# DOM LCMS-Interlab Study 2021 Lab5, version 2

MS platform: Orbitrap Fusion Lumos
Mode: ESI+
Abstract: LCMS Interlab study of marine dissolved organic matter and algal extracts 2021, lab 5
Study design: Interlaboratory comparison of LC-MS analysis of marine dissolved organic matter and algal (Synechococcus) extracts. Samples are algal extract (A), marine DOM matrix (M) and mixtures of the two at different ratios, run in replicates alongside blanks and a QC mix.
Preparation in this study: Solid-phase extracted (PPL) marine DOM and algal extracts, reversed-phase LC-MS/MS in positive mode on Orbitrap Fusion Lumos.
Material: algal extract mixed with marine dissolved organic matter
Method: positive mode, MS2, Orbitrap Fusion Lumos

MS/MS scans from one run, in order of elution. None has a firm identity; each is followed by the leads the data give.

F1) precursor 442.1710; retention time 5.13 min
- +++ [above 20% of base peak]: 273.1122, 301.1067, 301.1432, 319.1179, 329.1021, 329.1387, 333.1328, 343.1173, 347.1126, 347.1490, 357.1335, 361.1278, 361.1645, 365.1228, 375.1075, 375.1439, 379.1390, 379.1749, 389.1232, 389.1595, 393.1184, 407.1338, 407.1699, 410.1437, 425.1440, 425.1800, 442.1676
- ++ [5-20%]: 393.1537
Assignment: The ion is C20H28NO10+. Confidence 0.99.
Fragment ions: 273.1122: C16H17O4+ | 301.1067: C17H17O5+ | 301.1432: C18H21O4+ | 319.1179: C17H19O6+ | 329.1021: C18H17O6+ | 329.1387: C19H21O5+ | 333.1328: C18H21O6+ | 343.1173: C19H19O6+ loss of CH9NO4 | 347.1126: C18H19O7+ loss of C2H9NO3 | 347.1490: C19H23O6+ loss of CH5NO4 | 361.1278: C19H21O7+ loss of CH7NO3 | 365.1228: C18H21O8+ loss of C2H7NO2 | 375.1075: C19H19O8+ loss of CH9NO2 | 379.1390: C19H23O8+ loss of CH5NO2 | 389.1232: C20H21O8+ loss of 2 H2O + NH3 | 393.1184: C19H21O9+ loss of CH7NO | 407.1338: C20H23O9+ loss of H2O + NH3 | 410.1437: C19H24NO9+ loss of CH4O | 425.1440: C20H25O10+ loss of NH3 | 442.1676: precursor

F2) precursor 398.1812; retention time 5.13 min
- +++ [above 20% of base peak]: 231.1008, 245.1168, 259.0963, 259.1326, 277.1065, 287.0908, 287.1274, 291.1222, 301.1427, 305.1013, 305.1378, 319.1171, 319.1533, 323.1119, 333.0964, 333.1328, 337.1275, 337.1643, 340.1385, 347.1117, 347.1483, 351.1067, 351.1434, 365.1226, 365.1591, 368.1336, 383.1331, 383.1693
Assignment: Tentative composition C19H28NO8+. Confidence 0.88.
Fragment ions: 231.1008: C14H15O3+ | 245.1168: C15H17O3+ | 259.1326: C16H19O3+ | 277.1065: C15H17O5+ | 287.0908: C16H15O5+ | 287.1274: C17H19O4+ | 291.1222: C16H19O5+ | 301.1427: C18H21O4+ loss of CH7NO4 | 305.1013: C16H17O6+ loss of C3H11NO2 | 305.1378: C17H21O5+ loss of C2H7NO3 | 319.1171: C17H19O6+ loss of C2H9NO2 | 319.1533: C18H23O5+ loss of CH5NO3 | 323.1119: C16H19O7+ loss of C3H9NO | 333.1328: C18H21O6+ loss of CH7NO2 | 337.1275: C17H21O7+ loss of C2H7NO | 337.1643: C18H25O6+ loss of CH3NO2 | 340.1385: C16H22NO7+ loss of C3H6O | 351.1434: C18H23O7+ loss of CH5NO | 368.1336: C17H22NO8+ loss of C2H6

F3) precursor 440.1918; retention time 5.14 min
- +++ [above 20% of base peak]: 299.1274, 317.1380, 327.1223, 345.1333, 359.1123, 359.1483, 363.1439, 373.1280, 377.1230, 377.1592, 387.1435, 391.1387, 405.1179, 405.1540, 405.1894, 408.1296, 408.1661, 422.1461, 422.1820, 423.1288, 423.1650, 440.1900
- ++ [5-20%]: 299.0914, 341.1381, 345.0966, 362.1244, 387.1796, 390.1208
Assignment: Ion C21H30NO9+, likely [M+NH4]+ of C21H26O9; structure open. Confidence 0.86.
Fragment ions: 299.1274: C18H19O4+ | 317.1380: C18H21O5+ | 327.1223: C19H19O5+ | 341.1381: C20H21O5+ loss of CH9NO4 | 345.0966: C18H17O7+ loss of C3H13NO2 | 345.1333: C19H21O6+ loss of C2H9NO3 | 359.1123: C19H19O7+ loss of C2H11NO2 | 359.1483: C20H23O6+ loss of CH7NO3 | 363.1439: C19H23O7+ loss of C2H7NO2 | 373.1280: C20H21O7+ loss of CH9NO2 | 377.1230: C19H21O8+ loss of C2H9NO | 377.1592: C20H25O7+ loss of CH5NO2 | 387.1435: C21H23O7+ loss of 2 H2O + NH3 | 391.1387: C20H23O8+ loss of CH7NO | 405.1540: C21H25O8+ loss of H2O + NH3 | 423.1650: C21H27O9+ loss of NH3 | 440.1900: precursor

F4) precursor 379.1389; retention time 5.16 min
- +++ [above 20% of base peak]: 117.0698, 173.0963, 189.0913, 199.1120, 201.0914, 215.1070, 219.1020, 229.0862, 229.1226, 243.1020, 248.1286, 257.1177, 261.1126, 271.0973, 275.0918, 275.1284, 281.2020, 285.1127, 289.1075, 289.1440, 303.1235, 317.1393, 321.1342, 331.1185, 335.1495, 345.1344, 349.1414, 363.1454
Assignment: Tentative composition C19H23O8+. Confidence 0.84.
Fragment ions: 117.0698: C9H9+ | 173.0963: C12H13O+ | 189.0913: C12H13O2+ | 199.1120: C14H15O+ | 201.0914: C13H13O2+ | 215.1070: C14H15O2+ | 219.1020: C13H15O3+ | 229.0862: C14H13O3+ | 229.1226: C15H17O2+ | 243.1020: C15H15O3+ | 257.1177: C16H17O3+ | 261.1126: C15H17O4+ | 275.0918: C15H15O5+ | 275.1284: C16H19O4+ | 285.1127: C17H17O4+ loss of C2H6O4 | 289.1075: C16H17O5+ loss of C3H6O3 | 289.1440: C17H21O4+ loss of C2H2O4

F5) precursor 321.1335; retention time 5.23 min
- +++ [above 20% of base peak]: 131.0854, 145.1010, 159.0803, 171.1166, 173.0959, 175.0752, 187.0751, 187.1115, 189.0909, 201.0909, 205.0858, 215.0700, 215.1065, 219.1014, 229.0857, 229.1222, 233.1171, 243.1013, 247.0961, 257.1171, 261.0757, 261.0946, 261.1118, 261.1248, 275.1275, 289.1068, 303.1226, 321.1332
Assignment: The ion is C17H21O6+. Confidence 1.00.
Fragment ions: 131.0854: C10H11+ | 145.1010: C11H13+ | 159.0803: C11H11O+ | 171.1166: C13H15+ | 173.0959: C12H13O+ | 175.0752: C11H11O2+ | 187.0751: C12H11O2+ | 187.1115: C13H15O+ | 189.0909: C12H13O2+ | 201.0909: C13H13O2+ | 205.0858: C12H13O3+ | 215.0700: C13H11O3+ | 215.1065: C14H15O2+ | 219.1014: C13H15O3+ | 229.0857: C14H13O3+ loss of C3H8O3 | 229.1222: C15H17O2+ loss of C2H4O4 | 233.1171: C14H17O3+ loss of C3H4O3 | 243.1013: C15H15O3+ loss of C2H6O3 | 247.0961: C14H15O4+ loss of C3H6O2 | 257.1171: C16H17O3+ loss of CH2O2 + H2O | 261.0757: C14H13O5+ loss of C3H8O | 261.1118: C15H17O4+ loss of C2H4O2 | 275.1275: C16H19O4+ loss of CH2O2 | 289.1068: C16H17O5+ loss of CH4O | 303.1226: C17H19O5+ loss of H2O | 321.1332: precursor

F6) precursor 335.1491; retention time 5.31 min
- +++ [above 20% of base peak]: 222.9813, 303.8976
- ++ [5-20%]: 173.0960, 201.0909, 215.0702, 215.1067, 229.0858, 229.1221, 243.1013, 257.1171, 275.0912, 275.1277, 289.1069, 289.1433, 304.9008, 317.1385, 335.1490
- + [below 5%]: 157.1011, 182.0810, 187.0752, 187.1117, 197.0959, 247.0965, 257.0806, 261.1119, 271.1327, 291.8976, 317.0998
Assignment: Tentative composition C18H23O6+. Much of the strong signal is not assigned to this ion.

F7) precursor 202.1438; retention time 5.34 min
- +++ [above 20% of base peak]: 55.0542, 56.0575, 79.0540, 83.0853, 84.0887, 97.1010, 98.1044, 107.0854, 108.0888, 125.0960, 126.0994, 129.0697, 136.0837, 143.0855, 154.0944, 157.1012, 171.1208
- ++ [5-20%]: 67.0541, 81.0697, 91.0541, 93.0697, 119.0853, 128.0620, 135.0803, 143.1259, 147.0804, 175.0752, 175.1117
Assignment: The ion is C10H20NO3+. Much of the strong signal is not assigned to this ion.

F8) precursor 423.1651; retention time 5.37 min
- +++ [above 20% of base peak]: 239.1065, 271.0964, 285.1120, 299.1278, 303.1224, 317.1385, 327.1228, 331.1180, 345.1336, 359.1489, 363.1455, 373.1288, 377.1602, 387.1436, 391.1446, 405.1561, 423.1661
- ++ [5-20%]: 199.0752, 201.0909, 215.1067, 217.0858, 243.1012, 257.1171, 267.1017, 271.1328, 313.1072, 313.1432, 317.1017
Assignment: Ion C21H27O9+, likely [M+H]+ of C21H26O9; structure open. Confidence 0.85.
Fragment ions: 199.0752: C13H11O2+ | 201.0909: C13H13O2+ | 215.1067: C14H15O2+ | 217.0858: C13H13O3+ | 239.1065: C16H15O2+ | 243.1012: C15H15O3+ | 257.1171: C16H17O3+ | 271.0964: C16H15O4+ | 271.1328: C17H19O3+ | 285.1120: C17H17O4+ | 299.1278: C18H19O4+ | 303.1224: C17H19O5+ | 313.1072: C18H17O5+ | 313.1432: C19H21O4+ | 317.1017: C17H17O6+ | 317.1385: C18H21O5+ | 327.1228: C19H19O5+ loss of C2H8O4 | 331.1180: C18H19O6+ loss of C3H8O3 | 345.1336: C19H21O6+ loss of C2H6O3 | 359.1489: C20H23O6+ loss of CH2O2 + H2O | 387.1436: C21H23O7+ loss of 2 H2O | 423.1661: precursor

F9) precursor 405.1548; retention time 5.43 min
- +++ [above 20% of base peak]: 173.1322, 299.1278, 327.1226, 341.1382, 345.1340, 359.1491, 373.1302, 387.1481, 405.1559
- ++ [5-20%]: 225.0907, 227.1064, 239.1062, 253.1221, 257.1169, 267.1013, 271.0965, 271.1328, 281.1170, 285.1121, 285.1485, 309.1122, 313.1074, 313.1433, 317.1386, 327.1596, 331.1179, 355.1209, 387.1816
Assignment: Ion C21H25O8+, likely [M+H]+ of C21H24O8; structure open. Confidence 0.81.
Fragment ions: 173.1322: C13H17+ | 225.0907: C15H13O2+ | 227.1064: C15H15O2+ | 239.1062: C16H15O2+ | 253.1221: C17H17O2+ | 257.1169: C16H17O3+ | 267.1013: C17H15O3+ | 271.0965: C16H15O4+ | 271.1328: C17H19O3+ | 281.1170: C18H17O3+ | 285.1121: C17H17O4+ | 285.1485: C18H21O3+ | 299.1278: C18H19O4+ | 309.1122: C19H17O4+ loss of C2H8O4 | 313.1074: C18H17O5+ loss of C3H8O3 | 313.1433: C19H21O4+ loss of C2H4O4 | 317.1386: C18H21O5+ loss of C3H4O3 | 327.1226: C19H19O5+ loss of C2H6O3 | 327.1596: C20H23O4+ loss of CH2O4 | 331.1179: C18H19O6+ loss of C3H6O2 | 341.1382: C20H21O5+ loss of CH2O2 + H2O | 359.1491: C20H23O6+ loss of CH2O2 | 405.1559: precursor

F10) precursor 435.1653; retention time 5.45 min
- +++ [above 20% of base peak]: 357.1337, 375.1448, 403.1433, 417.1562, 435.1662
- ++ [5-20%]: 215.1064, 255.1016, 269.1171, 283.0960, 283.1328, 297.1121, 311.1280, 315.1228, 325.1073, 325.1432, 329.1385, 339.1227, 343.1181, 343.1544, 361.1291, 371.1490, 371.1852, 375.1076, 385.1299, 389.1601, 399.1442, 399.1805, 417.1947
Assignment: Tentative composition C22H27O9+. Confidence 0.78.
Fragment ions: 215.1064: C14H15O2+ | 255.1016: C16H15O3+ | 269.1171: C17H17O3+ | 283.0960: C17H15O4+ | 283.1328: C18H19O3+ | 297.1121: C18H17O4+ | 311.1280: C19H19O4+ | 315.1228: C18H19O5+ | 325.1073: C19H17O5+ | 325.1432: C20H21O4+ | 329.1385: C19H21O5+ | 339.1227: C20H19O5+ loss of C2H8O4 | 343.1181: C19H19O6+ loss of C3H8O3 | 343.1544: C20H23O5+ loss of C2H4O4 | 357.1337: C20H21O6+ loss of C2H6O3 | 371.1490: C21H23O6+ loss of CH2O2 + H2O | 375.1076: C19H19O8+ loss of C3H8O | 389.1601: C21H25O7+ loss of CH2O2 | 399.1442: C22H23O7+ loss of 2 H2O | 435.1662: precursor

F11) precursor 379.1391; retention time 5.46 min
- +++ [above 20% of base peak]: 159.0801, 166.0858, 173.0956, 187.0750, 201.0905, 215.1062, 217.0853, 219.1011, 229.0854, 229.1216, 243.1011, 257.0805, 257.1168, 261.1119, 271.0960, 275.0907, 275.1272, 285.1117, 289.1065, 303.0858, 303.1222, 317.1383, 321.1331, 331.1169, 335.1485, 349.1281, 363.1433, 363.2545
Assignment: Tentative composition C19H23O8+. Confidence 0.84.
Fragment ions: 159.0801: C11H11O+ | 173.0956: C12H13O+ | 187.0750: C12H11O2+ | 201.0905: C13H13O2+ | 215.1062: C14H15O2+ | 217.0853: C13H13O3+ | 219.1011: C13H15O3+ | 229.0854: C14H13O3+ | 229.1216: C15H17O2+ | 243.1011: C15H15O3+ | 257.0805: C15H13O4+ | 257.1168: C16H17O3+ | 261.1119: C15H17O4+ | 271.0960: C16H15O4+ | 275.0907: C15H15O5+ | 275.1272: C16H19O4+ | 285.1117: C17H17O4+ loss of C2H6O4 | 289.1065: C16H17O5+ loss of C3H6O3 | 303.0858: C16H15O6+ loss of C3H8O2 | 303.1222: C17H19O5+ loss of C2H4O3 | 317.1383: C18H21O5+ loss of CH2O3 | 321.1331: C17H21O6+ loss of C2H2O2 | 331.1169: C18H19O6+ loss of CH4O2 | 335.1485: C18H23O6+ loss of CO2 | 349.1281: C18H21O7+ loss of CH2O

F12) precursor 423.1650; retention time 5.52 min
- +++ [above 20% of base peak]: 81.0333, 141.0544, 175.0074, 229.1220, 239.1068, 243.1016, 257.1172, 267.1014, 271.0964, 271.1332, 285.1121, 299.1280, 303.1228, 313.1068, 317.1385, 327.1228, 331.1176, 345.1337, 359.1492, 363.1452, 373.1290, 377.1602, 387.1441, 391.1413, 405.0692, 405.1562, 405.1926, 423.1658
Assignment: Ion C21H27O9+, likely [M+H]+ of C21H26O9; structure open. Confidence 0.89.
Fragment ions: 81.0333: C5H5O+ | 141.0544: C7H9O3+ | 175.0074: C2H7O9+ | 229.1220: C15H17O2+ | 239.1068: C16H15O2+ | 243.1016: C15H15O3+ | 257.1172: C16H17O3+ | 271.0964: C16H15O4+ | 271.1332: C17H19O3+ | 285.1121: C17H17O4+ | 299.1280: C18H19O4+ | 303.1228: C17H19O5+ | 313.1068: C18H17O5+ | 317.1385: C18H21O5+ | 327.1228: C19H19O5+ loss of C2H8O4 | 331.1176: C18H19O6+ loss of C3H8O3 | 345.1337: C19H21O6+ loss of C2H6O3 | 359.1492: C20H23O6+ loss of CH2O2 + H2O | 387.1441: C21H23O7+ loss of 2 H2O | 423.1658: precursor

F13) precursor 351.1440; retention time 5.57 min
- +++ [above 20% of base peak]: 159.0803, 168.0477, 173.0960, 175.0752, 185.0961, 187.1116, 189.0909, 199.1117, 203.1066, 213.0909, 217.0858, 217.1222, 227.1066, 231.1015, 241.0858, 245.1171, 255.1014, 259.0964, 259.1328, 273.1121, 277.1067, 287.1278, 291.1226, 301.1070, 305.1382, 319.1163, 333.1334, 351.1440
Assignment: Ion C18H23O7+, likely [M+H]+ of C18H22O7; structure open. Confidence 0.90.
Fragment ions: 159.0803: C11H11O+ | 173.0960: C12H13O+ | 175.0752: C11H11O2+ | 185.0961: C13H13O+ | 187.1116: C13H15O+ | 189.0909: C12H13O2+ | 199.1117: C14H15O+ | 203.1066: C13H15O2+ | 213.0909: C14H13O2+ | 217.0858: C13H13O3+ | 217.1222: C14H17O2+ | 227.1066: C15H15O2+ | 231.1015: C14H15O3+ | 241.0858: C15H13O3+ | 245.1171: C15H17O3+ | 255.1014: C16H15O3+ loss of C2H8O4 | 259.0964: C15H15O4+ loss of C3H8O3 | 259.1328: C16H19O3+ loss of C2H4O4 | 273.1121: C16H17O4+ loss of C2H6O3 | 277.1067: C15H17O5+ loss of C3H6O2 | 287.1278: C17H19O4+ loss of CH2O2 + H2O | 291.1226: C16H19O5+ loss of C2H4O2 | 301.1070: C17H17O5+ loss of CH6O2 | 305.1382: C17H21O5+ loss of CH2O2 | 319.1163: C17H19O6+ loss of CH4O | 333.1334: C18H21O6+ loss of H2O | 351.1440: precursor

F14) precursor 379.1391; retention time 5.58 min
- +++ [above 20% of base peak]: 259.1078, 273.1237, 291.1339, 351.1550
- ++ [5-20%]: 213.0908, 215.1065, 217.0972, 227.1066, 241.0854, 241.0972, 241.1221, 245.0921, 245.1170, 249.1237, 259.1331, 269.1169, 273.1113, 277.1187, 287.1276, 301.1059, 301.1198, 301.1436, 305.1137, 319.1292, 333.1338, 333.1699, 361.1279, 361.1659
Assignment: The ion is C19H23O8+. This scan alone may not settle the call.

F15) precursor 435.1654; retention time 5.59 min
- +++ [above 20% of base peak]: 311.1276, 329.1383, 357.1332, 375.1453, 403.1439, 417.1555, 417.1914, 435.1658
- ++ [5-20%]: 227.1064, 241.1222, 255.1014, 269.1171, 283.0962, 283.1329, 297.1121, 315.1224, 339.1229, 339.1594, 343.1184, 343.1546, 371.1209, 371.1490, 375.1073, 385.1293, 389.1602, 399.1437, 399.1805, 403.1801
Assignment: Ion C22H27O9+, likely [M+H]+ of C22H26O9; structure open. Confidence 0.83.
Fragment ions: 227.1064: C15H15O2+ | 241.1222: C16H17O2+ | 255.1014: C16H15O3+ | 269.1171: C17H17O3+ | 283.0962: C17H15O4+ | 283.1329: C18H19O3+ | 297.1121: C18H17O4+ | 311.1276: C19H19O4+ | 315.1224: C18H19O5+ | 329.1383: C19H21O5+ | 339.1229: C20H19O5+ loss of C2H8O4 | 339.1594: C21H23O4+ loss of CH4O5 | 357.1332: C20H21O6+ loss of C2H6O3 | 371.1490: C21H23O6+ loss of CH2O2 + H2O | 375.1073: C19H19O8+ loss of C3H8O | 399.1437: C22H23O7+ loss of 2 H2O | 435.1658: precursor

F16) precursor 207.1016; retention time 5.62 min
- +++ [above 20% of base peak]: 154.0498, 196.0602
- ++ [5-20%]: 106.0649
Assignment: The ion is C12H15O3+. This scan alone may not settle the call. Much of the strong signal is not assigned to this ion.

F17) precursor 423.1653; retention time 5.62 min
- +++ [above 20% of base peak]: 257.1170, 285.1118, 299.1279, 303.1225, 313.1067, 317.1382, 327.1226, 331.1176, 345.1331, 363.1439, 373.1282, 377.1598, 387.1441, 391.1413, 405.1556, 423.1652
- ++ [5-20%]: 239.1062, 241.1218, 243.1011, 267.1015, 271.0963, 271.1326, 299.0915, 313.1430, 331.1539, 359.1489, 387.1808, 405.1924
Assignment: Ion C21H27O9+, likely [M+H]+ of C21H26O9; structure open. Confidence 0.84.
Fragment ions: 239.1062: C16H15O2+ | 241.1218: C16H17O2+ | 243.1011: C15H15O3+ | 257.1170: C16H17O3+ | 271.0963: C16H15O4+ | 271.1326: C17H19O3+ | 285.1118: C17H17O4+ | 299.1279: C18H19O4+ | 303.1225: C17H19O5+ | 313.1067: C18H17O5+ | 313.1430: C19H21O4+ | 317.1382: C18H21O5+ | 327.1226: C19H19O5+ loss of C2H8O4 | 331.1176: C18H19O6+ loss of C3H8O3 | 331.1539: C19H23O5+ loss of C2H4O4 | 345.1331: C19H21O6+ loss of C2H6O3 | 359.1489: C20H23O6+ loss of CH2O2 + H2O | 363.1439: C19H23O7+ loss of C2H4O2 | 373.1282: C20H21O7+ loss of CH6O2 | 377.1598: C20H25O7+ loss of CH2O2 | 387.1441: C21H23O7+ loss of 2 H2O | 423.1652: precursor

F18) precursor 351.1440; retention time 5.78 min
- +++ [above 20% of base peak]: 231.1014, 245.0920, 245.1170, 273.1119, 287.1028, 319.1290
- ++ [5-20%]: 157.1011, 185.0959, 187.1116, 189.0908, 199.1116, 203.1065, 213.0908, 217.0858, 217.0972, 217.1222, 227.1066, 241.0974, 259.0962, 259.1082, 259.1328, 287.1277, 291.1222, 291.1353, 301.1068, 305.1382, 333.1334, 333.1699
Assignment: Ion C18H23O7+, likely [M+H]+ of C18H22O7; structure open. Confidence 0.85.
Fragment ions: 157.1011: C12H13+ | 185.0959: C13H13O+ | 187.1116: C13H15O+ | 189.0908: C12H13O2+ | 199.1116: C14H15O+ | 203.1065: C13H15O2+ | 213.0908: C14H13O2+ | 217.0858: C13H13O3+ | 217.1222: C14H17O2+ | 227.1066: C15H15O2+ | 231.1014: C14H15O3+ | 245.1170: C15H17O3+ | 259.0962: C15H15O4+ loss of C3H8O3 | 259.1328: C16H19O3+ loss of C2H4O4 | 273.1119: C16H17O4+ loss of C2H6O3 | 287.1277: C17H19O4+ loss of CH2O2 + H2O | 291.1222: C16H19O5+ loss of C2H4O2 | 301.1068: C17H17O5+ loss of CH6O2 | 305.1382: C17H21O5+ loss of CH2O2 | 333.1334: C18H21O6+ loss of H2O

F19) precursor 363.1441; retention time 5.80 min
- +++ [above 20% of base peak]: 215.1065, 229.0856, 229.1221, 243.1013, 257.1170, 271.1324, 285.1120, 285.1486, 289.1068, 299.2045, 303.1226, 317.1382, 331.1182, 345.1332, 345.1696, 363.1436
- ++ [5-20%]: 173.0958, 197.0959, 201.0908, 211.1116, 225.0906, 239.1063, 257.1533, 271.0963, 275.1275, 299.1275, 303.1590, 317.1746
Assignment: Ion C19H23O7+, likely [M+H]+ of C19H22O7; structure open. Confidence 0.92.
Fragment ions: 173.0958: C12H13O+ | 197.0959: C14H13O+ | 201.0908: C13H13O2+ | 211.1116: C15H15O+ | 215.1065: C14H15O2+ | 225.0906: C15H13O2+ | 229.0856: C14H13O3+ | 229.1221: C15H17O2+ | 239.1063: C16H15O2+ | 243.1013: C15H15O3+ | 257.1170: C16H17O3+ | 257.1533: C17H21O2+ | 271.0963: C16H15O4+ loss of C3H8O3 | 271.1324: C17H19O3+ loss of C2H4O4 | 275.1275: C16H19O4+ loss of C3H4O3 | 285.1120: C17H17O4+ loss of C2H6O3 | 285.1486: C18H21O3+ loss of CH2O4 | 289.1068: C16H17O5+ loss of C3H6O2 | 299.1275: C18H19O4+ loss of CH2O2 + H2O | 303.1226: C17H19O5+ loss of C2H4O2 | 317.1382: C18H21O5+ loss of CH2O2 | 331.1182: C18H19O6+ loss of CH4O | 345.1332: C19H21O6+ loss of H2O | 363.1436: precursor
